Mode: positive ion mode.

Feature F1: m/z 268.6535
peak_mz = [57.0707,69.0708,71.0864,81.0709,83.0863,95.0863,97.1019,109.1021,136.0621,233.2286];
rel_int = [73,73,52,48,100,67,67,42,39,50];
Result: No formula scored well. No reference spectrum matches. Retention time: 13.8 min.

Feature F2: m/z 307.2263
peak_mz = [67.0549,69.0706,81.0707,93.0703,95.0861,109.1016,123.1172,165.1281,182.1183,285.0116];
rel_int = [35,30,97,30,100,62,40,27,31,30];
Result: Formula candidates: C19H31O3+, score 0.82. If C19H31O3+: peaks explained: 165.1281 C11H17O+, 123.1172 C9H15+, 109.1016 C8H13+, 95.0861 C7H11+, 93.0703 C7H9+, 81.0707 C6H9+, 69.0706 C5H9+, 67.0549 C5H7+. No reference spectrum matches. Retention time: 13.8 min.

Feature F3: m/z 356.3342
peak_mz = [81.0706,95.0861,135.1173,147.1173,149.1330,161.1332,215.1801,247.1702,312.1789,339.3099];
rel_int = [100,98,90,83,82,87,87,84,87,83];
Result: Losses from the precursor: NH3 to 339.3099. By mass alone: 149.1330 C11H17+, 147.1173 C11H15+, 135.1173 C10H15+, 95.0861 C7H11+, 81.0706 C6H9+. No formula scored well. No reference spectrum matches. Retention time: 13.9 min.

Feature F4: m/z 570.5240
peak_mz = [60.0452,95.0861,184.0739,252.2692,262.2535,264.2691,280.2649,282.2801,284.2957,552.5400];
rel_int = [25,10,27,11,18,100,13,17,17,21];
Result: Probably Cer 38:4;O2, C38H69NO3, as [M+H-H2O]+. Retention time: 13.8 min.
Fragment ions: 60.0452 = C2H6NO+; 95.0861 = C7H11+; 252.2692 = C17H34N+; 262.2535 = C18H32N+; 264.2691 = C18H34N+; 280.2649 = C18H34NO+; 282.2801 = C18H36NO+; 284.2957 = C18H38NO+

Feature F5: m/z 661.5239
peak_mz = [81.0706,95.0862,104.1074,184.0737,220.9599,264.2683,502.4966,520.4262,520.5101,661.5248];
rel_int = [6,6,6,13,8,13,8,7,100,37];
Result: By mass alone: 104.1074 C5H14NO+, 95.0862 C7H11+, 81.0706 C6H9+. No formula scored well. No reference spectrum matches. Retention time: 13.8 min.

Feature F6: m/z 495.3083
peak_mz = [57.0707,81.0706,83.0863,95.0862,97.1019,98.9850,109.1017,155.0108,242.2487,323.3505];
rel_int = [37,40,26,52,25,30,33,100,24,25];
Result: By mass alone: 109.1017 C8H13+, 97.1019 C7H13+, 95.0862 C7H11+, 83.0863 C6H11+, 81.0706 C6H9+. No formula scored well. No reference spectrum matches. Retention time: 13.8 min.

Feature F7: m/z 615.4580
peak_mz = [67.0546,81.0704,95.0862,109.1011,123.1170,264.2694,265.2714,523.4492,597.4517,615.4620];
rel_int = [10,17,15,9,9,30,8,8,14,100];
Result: Losses from the precursor: H2O to 597.4517. By mass alone: 123.1170 C9H15+, 95.0862 C7H11+, 81.0704 C6H9+, 67.0546 C5H7+. Formula candidates: C33H63N2O8+, score 0.18. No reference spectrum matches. Retention time: 13.9 min.

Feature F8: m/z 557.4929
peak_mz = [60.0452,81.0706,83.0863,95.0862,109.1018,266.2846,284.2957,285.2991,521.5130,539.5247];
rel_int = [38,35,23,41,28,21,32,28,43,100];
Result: By mass alone: 109.1018 C8H13+, 95.0862 C7H11+, 83.0863 C6H11+, 81.0706 C6H9+. No formula scored well. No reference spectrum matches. Retention time: 13.8 min.

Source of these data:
Source given for the study: cereal vinegar sediment (food)
Instrument: Q Exactive HF-X
Study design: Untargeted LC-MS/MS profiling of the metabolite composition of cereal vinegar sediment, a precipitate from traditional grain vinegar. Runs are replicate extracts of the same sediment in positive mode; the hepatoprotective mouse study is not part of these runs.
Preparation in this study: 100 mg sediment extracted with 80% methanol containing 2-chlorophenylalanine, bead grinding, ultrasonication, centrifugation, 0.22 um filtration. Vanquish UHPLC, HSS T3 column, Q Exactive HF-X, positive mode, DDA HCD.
Sample: extract: 80% methanol; method: positive mode, HSS T3, Q Exactive HF-X; material: cereal vinegar sediment
Project: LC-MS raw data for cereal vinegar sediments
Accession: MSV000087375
